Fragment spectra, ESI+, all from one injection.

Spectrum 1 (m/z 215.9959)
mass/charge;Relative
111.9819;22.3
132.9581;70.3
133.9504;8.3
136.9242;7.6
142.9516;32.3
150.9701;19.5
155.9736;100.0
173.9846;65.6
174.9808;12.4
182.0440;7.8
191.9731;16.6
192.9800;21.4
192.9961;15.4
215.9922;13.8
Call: Likely inorganic or metal-containing ion. (p = 0.80). Retention time: 1.6 min.

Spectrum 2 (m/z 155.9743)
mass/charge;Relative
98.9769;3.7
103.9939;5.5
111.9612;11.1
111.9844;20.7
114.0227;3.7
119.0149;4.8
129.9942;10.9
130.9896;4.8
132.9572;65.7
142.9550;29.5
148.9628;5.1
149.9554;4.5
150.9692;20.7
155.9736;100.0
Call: Likely inorganic or metal-containing ion. (p = 0.80). Retention time: 1.2 min.

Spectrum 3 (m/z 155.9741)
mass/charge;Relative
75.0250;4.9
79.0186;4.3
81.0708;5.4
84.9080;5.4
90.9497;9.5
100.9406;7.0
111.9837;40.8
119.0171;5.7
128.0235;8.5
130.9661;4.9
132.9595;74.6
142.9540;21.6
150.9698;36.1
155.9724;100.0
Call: Likely inorganic or metal-containing ion. (p = 0.80). Retention time: 1.3 min.

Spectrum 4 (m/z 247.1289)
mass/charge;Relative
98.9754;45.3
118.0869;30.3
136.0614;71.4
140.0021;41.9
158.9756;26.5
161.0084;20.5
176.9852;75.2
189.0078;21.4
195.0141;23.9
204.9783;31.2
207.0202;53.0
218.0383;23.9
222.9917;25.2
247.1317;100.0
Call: Mass differences fit C5H7NO3 to 118.0869. Retention time: 1.3 min.

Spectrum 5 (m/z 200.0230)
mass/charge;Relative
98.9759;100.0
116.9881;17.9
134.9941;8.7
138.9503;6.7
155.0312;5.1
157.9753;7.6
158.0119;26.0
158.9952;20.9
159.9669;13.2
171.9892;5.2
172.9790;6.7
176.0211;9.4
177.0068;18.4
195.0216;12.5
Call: Reads as calcium adduct ion (CaC6H10NO4+). (p = 0.97). Retention time: 1.2 min.

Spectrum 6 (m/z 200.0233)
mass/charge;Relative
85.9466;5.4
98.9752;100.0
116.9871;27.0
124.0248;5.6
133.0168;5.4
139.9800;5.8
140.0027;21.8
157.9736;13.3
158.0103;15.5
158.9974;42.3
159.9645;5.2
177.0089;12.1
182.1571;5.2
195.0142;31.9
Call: Reads as calcium adduct ion (CaC6H10NO4+). (p = 0.96). Retention time: 1.2 min.

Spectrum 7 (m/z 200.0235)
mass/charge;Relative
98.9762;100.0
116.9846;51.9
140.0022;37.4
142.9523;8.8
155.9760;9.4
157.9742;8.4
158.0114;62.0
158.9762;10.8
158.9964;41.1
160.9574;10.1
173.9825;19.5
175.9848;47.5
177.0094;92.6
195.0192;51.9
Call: Reads as calcium adduct ion (CaC6H10NO4+). (p = 0.97). Retention time: 1.3 min.

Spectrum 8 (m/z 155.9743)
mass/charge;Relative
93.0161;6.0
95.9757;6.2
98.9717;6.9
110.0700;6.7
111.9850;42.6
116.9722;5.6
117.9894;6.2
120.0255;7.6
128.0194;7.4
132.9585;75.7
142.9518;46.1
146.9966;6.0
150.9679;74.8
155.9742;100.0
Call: Likely inorganic or metal-containing ion. (p = 0.80). Retention time: 1.2 min.

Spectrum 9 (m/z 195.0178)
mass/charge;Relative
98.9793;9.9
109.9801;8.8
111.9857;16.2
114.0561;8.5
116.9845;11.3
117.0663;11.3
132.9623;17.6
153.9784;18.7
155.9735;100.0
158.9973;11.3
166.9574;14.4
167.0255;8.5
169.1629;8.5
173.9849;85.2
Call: Likely inorganic or metal-containing ion. (p = 0.80). Retention time: 1.2 min.

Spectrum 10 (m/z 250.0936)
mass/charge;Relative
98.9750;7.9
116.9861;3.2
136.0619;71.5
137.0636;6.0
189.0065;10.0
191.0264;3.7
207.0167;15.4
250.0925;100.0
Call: Ion C10H12N5O3+, likely [M+H]+ of C10H11N5O3; structure open. A better scan would help confirm this. (p = 0.87). Retention time: 1.6 min.
Chance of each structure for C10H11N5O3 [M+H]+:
  Nc1ncnc2c1ncn2C1OC(CO)C2OC21 4%
  Nc1ncnc2c1ncn2C1OC(CO)C1C=O 3%
  2-(6-aminopurin-9-yl)-5-methylideneoxolane-3,4-diol, C=C1OC(n2cnc3c(N)ncnc32)C(O)C1O 3%
  none of these 90%
Peaks:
  m/z 250.0925 C10H12N5O3+ (precursor)
  m/z 136.0619 C5H6N5+

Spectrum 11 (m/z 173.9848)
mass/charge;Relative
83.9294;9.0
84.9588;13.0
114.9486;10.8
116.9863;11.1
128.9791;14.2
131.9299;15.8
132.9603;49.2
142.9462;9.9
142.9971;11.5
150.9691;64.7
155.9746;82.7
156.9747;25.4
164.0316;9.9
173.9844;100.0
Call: Likely inorganic or metal-containing ion. (p = 0.65). Retention time: 1.6 min.

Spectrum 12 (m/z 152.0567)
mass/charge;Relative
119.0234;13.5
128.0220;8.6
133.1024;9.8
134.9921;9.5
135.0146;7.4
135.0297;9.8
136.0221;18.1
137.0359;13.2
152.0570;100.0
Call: Best ion formula, uncertain: C5H6N5O+. Retention time: 1.2 min.

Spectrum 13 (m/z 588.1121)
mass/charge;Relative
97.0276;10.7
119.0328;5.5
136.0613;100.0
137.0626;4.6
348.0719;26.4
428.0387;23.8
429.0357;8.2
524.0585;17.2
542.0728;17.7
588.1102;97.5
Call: Likely CCOC1OC(COP(=O)(O)OP(=O)(O)OCC2OC(n3cnc4c(N)ncnc43)C(O)C2O)C(O)C1O or a close isomer (C17H27N5O14P2, [M+H]+). Class: Purine nucleotides. (p = 0.72). Retention time: 1.2 min.
Chance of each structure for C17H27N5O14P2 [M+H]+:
  CCOC1OC(COP(=O)(O)OP(=O)(O)OCC2OC(n3cnc4c(N)ncnc43)C(O)C2O)C(O)C1O 72%
  none of these 28%
Peaks:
  m/z 588.1102 C17H28N5O14P2+ (precursor)
  m/z 524.0585 C15H20N5O12P2+ (loss of C2H8O2)
  m/z 136.0613 C5H6N5+
  m/z 97.0276 C5H5O2+

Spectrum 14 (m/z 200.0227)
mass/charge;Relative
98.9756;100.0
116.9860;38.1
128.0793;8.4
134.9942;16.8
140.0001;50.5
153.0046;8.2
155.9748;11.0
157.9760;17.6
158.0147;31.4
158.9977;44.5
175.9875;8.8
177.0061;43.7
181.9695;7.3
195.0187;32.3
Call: Reads as calcium adduct ion (CaC6H10NO4+). (p = 0.97). Retention time: 1.2 min.

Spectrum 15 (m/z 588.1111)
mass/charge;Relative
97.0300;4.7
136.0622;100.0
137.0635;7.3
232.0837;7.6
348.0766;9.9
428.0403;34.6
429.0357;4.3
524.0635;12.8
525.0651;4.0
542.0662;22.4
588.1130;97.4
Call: [M+H]+ of C17H27N5O14P2; a weak lead is CCOC1OC(COP(=O)(O)OP(=O)(O)OCC2OC(n3cnc4c(N)ncnc43)C(O)C2O)C(O)C1O or something close to it. (p = 0.63). Retention time: 1.2 min.
Chance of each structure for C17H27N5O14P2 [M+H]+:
  CCOC1OC(COP(=O)(O)OP(=O)(O)OCC2OC(n3cnc4c(N)ncnc43)C(O)C2O)C(O)C1O 63%
  none of these 37%
Peaks:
  m/z 588.1130 C17H28N5O14P2+ (precursor)
  m/z 542.0662 C15H22N5O13P2+ (loss of C2H6O)
  m/z 428.0403 C15H16N3O8P2+
  m/z 136.0622 C5H6N5+

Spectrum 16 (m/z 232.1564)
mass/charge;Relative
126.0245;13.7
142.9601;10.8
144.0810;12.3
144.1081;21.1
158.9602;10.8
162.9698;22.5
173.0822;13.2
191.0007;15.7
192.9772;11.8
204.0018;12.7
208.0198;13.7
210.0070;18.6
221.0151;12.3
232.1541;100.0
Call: Mass differences fit C3H9N to 173.0822. Retention time: 1.3 min.

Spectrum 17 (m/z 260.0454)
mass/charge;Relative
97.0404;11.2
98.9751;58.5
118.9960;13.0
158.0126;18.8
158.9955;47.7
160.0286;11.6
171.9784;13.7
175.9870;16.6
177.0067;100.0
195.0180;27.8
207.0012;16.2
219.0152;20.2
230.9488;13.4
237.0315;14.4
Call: Reads as calcium adduct ion (CaC8H14NO6+). A better scan would help confirm this. (p = 0.76). Retention time: 1.5 min.

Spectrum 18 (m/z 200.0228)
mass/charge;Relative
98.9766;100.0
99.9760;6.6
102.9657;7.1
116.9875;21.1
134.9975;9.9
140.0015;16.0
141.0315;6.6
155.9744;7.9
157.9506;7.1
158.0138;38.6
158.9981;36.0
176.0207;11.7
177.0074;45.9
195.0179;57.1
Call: Reads as calcium adduct ion (CaC6H10NO4+). (p = 0.97). Retention time: 1.2 min.

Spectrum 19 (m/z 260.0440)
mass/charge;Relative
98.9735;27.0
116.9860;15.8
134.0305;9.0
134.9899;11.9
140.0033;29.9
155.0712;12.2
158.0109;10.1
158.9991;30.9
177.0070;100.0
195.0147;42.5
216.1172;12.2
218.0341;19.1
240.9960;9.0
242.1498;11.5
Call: Reads as calcium adduct ion (CaC8H14NO6+). (p = 0.95). Retention time: 1.5 min.

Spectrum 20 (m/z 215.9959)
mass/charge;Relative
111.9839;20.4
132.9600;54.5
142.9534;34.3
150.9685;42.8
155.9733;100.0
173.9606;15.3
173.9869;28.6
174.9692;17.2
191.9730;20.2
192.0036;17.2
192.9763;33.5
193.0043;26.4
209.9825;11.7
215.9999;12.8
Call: Likely inorganic or metal-containing ion. (p = 0.65). Retention time: 1.5 min.

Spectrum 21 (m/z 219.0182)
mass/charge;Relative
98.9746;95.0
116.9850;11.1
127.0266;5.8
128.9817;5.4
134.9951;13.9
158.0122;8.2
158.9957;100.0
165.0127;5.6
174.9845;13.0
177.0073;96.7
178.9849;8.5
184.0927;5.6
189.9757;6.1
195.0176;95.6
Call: Likely metal adduct ion. (p = 0.79). Retention time: 1.5 min.

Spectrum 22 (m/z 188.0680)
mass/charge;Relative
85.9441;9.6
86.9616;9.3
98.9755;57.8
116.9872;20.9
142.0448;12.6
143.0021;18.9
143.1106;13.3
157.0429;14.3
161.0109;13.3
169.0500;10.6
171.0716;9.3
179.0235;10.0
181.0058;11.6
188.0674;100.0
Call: The ion is C9H11NNaO2+. This ion alone may not settle the call. Much of the strong signal is not assigned to this ion. Retention time: 1.2 min.

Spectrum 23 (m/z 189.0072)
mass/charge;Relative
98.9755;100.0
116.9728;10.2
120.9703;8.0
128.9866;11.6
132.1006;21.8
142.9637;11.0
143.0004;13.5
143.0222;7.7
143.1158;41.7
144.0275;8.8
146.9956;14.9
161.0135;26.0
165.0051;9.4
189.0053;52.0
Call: Mass differences fit C2H2O to 146.9956, CH2O2 to 143.0004, C2H4O2 to 128.9866. Retention time: 1.4 min.

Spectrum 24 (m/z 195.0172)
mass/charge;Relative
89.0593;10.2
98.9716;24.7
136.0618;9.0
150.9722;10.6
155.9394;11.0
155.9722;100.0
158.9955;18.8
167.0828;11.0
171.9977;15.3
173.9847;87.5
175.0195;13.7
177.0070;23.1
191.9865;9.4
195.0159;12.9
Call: Likely inorganic or metal-containing ion. A better scan would help confirm this. (p = 0.78). Retention time: 1.1 min.

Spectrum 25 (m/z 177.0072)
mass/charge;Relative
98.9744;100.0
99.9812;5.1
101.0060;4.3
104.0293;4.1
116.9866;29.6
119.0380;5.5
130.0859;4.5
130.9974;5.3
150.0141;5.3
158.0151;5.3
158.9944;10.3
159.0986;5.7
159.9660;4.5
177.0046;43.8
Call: Likely inorganic or metal-containing ion. (p = 0.80). Retention time: 1.1 min.

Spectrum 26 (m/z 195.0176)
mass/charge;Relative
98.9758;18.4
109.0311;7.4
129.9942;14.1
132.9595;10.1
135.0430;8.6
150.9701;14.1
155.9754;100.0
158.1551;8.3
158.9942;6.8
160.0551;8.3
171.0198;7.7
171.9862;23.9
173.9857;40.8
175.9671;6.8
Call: Likely inorganic or metal-containing ion. (p = 0.80). Retention time: 1.1 min.

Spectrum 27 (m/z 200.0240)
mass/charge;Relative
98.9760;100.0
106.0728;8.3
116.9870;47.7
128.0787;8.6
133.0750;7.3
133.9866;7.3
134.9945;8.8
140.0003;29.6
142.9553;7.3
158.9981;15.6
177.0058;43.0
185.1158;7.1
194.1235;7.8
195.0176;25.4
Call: Reads as calcium adduct ion (CaC6H10NO4+). (p = 0.96). Retention time: 1.3 min.

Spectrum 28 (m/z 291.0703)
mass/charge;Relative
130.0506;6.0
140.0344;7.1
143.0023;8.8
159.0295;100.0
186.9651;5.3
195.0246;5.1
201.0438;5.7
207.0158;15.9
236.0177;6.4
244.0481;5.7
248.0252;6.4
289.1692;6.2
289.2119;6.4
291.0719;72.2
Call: Not annotated. Retention time: 1.1 min.

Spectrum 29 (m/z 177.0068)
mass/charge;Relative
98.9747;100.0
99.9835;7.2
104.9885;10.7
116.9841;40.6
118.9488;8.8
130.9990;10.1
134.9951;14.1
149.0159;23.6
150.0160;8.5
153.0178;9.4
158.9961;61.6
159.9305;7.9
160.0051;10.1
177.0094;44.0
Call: Likely inorganic or metal-containing ion. (p = 0.80). Retention time: 1.1 min.

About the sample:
Acquired on: maXis
Run type: pooled QC
Project: CalTech murine model autism study
Keywords: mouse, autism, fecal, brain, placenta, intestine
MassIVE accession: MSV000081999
